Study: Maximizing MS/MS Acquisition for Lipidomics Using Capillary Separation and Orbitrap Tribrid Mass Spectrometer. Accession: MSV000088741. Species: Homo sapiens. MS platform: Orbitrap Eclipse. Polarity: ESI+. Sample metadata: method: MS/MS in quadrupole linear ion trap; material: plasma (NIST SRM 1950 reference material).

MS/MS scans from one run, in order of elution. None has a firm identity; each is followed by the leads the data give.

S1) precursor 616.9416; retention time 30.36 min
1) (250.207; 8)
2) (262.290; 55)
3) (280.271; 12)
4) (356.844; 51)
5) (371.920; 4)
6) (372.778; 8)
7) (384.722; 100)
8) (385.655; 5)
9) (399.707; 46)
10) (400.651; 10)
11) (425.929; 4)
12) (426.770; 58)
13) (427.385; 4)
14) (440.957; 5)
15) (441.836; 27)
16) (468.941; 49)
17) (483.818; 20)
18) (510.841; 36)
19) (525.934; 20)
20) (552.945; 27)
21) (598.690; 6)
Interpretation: Reads as inorganic or metal-containing ion. (p = 0.65)

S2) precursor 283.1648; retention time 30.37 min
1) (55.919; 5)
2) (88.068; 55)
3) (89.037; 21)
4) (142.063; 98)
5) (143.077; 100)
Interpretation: Ion formula probably C14H23N2O4+. A better scan would help confirm this. Some main peaks are unassigned, so the spectrum may be mixed.

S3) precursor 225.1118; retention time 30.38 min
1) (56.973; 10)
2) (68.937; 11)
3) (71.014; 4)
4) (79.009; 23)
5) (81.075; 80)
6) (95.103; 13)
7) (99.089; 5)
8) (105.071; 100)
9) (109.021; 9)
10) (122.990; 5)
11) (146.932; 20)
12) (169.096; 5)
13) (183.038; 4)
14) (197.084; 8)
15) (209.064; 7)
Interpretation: The ion is C12H17O4+. A better scan would help confirm this.

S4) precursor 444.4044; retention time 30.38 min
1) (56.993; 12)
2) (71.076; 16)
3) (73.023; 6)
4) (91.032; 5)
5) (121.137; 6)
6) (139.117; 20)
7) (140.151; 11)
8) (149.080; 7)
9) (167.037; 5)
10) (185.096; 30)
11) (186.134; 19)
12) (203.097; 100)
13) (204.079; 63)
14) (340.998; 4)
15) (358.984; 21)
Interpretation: Ion formula probably C26H54NO4+. Some main peaks are unassigned, so the spectrum may be mixed.

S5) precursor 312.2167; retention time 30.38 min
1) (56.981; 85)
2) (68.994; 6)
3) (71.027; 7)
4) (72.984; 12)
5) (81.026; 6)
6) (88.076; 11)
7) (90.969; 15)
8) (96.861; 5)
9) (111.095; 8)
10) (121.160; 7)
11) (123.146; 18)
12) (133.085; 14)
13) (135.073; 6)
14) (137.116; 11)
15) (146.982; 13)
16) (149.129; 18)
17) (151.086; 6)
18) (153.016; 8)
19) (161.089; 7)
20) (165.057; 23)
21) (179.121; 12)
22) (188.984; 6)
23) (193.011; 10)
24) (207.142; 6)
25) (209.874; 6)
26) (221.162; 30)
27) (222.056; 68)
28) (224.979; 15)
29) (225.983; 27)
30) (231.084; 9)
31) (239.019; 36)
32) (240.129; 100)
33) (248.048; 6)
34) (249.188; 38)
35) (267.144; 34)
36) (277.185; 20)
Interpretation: Ion formula probably C17H30NO4+. Some main peaks are unassigned, so the spectrum may be mixed.

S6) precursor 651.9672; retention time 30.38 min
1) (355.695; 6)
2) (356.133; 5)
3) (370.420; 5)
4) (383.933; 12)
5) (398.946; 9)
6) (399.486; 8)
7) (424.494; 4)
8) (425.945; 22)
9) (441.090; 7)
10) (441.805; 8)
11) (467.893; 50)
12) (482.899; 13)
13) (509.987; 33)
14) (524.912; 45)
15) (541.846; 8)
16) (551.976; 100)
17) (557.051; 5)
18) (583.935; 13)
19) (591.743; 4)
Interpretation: Reads as inorganic or metal-containing ion. (p = 0.65)

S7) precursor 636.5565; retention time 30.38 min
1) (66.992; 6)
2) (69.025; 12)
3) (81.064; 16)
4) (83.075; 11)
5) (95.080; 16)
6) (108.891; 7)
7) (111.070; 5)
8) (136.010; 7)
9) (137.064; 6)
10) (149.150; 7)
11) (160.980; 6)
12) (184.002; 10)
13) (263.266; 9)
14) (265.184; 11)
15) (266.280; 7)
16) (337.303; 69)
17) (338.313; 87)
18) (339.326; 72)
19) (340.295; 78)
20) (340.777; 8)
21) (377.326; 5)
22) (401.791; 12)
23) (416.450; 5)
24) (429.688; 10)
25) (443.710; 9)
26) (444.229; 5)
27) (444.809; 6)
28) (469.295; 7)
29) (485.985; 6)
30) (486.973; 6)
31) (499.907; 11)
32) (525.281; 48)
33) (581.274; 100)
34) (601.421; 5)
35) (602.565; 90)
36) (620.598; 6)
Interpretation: Ion formula probably C39H74NO5+. Some main peaks are unassigned, so the spectrum may be mixed.

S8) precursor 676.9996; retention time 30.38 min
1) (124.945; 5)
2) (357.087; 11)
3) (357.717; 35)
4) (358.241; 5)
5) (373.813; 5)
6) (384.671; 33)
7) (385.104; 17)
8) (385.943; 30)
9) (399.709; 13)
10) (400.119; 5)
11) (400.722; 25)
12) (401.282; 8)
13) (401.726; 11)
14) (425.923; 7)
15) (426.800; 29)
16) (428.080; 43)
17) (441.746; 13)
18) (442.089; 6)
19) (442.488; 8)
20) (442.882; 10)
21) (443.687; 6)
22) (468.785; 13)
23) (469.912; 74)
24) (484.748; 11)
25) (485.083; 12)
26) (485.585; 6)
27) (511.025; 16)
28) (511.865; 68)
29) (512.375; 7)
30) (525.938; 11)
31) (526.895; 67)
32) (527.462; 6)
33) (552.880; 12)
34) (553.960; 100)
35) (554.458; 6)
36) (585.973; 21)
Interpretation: Reads as inorganic or metal-containing ion. (p = 0.65)

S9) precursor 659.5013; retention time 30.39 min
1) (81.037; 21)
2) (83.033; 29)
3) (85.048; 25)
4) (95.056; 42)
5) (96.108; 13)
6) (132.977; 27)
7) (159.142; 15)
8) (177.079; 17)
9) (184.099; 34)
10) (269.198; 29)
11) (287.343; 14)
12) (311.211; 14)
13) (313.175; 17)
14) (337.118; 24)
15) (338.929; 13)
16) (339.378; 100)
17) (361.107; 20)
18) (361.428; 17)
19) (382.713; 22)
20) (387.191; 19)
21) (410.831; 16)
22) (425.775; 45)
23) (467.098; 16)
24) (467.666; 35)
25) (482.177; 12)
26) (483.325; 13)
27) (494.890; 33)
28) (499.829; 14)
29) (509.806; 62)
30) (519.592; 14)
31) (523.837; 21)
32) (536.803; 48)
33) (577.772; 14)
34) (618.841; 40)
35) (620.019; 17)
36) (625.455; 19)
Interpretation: Ion formula probably C39H72KO5+. Another ion of the same compound would help confirm this. Some main peaks are unassigned, so the spectrum may be mixed.

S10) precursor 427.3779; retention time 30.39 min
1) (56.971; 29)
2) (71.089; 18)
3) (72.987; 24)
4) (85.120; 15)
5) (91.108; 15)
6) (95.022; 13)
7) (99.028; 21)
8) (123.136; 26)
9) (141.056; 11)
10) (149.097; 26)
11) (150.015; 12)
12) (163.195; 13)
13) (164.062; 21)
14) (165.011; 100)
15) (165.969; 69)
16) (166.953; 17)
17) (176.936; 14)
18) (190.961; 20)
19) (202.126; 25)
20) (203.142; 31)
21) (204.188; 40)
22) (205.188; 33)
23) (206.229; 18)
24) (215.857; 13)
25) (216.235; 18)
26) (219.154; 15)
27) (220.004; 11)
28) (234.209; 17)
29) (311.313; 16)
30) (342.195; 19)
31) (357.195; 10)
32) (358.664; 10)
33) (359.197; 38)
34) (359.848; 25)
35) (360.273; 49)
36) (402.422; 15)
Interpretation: Ion formula probably C26H51O4+. Some main peaks are unassigned, so the spectrum may be mixed.

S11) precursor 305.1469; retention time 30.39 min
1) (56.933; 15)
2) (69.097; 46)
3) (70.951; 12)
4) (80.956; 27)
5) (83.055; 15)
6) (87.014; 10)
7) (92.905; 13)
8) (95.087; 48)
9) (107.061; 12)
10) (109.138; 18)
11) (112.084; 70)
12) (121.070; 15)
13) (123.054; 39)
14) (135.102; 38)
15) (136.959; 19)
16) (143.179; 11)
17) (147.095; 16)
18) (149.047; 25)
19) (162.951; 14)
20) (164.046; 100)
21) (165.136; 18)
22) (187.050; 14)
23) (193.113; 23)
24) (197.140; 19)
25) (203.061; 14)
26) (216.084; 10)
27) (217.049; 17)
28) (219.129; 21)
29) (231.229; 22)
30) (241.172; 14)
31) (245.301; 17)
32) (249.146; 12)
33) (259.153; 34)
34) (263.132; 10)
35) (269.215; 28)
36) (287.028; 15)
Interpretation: Ion formula probably C14H22N2NaO4+. Another ion of the same compound would help confirm this.

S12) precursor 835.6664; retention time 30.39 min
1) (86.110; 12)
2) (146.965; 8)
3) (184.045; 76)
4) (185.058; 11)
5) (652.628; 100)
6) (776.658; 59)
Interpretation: The ion is C47H93N2NaO6P+. A better scan would help confirm this.

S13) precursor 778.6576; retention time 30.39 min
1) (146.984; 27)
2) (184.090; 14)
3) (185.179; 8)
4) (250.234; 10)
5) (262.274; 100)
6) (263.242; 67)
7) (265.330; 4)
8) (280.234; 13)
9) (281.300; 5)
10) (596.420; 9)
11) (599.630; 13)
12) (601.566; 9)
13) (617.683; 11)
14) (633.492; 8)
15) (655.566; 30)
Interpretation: Ion formula probably C47H88NO7+. A better scan would help confirm this. Some main peaks are unassigned, so the spectrum may be mixed.

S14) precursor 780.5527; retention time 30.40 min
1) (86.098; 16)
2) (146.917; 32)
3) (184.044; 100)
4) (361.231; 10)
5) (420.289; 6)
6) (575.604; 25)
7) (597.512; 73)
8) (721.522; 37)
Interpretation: Ion formula probably C44H79NO8P+.

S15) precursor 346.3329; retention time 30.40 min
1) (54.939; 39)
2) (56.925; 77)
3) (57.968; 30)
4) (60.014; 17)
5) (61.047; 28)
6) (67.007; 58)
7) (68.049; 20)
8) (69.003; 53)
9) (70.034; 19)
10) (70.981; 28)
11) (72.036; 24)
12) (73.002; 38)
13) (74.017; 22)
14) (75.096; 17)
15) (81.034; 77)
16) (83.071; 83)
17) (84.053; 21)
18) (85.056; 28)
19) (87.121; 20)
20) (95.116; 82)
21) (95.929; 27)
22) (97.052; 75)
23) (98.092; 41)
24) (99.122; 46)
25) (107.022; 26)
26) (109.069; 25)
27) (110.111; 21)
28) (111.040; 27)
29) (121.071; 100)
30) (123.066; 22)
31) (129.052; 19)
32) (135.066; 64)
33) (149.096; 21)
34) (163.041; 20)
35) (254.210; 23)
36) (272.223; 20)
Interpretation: Unassigned.

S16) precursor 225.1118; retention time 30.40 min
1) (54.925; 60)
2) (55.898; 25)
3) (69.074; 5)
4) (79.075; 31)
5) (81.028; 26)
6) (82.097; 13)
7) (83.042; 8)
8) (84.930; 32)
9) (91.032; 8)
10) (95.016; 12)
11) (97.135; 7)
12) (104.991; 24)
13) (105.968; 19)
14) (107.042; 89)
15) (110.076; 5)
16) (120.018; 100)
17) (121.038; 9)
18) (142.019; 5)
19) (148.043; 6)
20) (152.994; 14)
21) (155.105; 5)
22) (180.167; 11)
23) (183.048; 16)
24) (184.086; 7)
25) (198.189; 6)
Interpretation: The ion is C12H17O4+. A better scan would help confirm this. Some main peaks are unassigned, so the spectrum may be mixed.
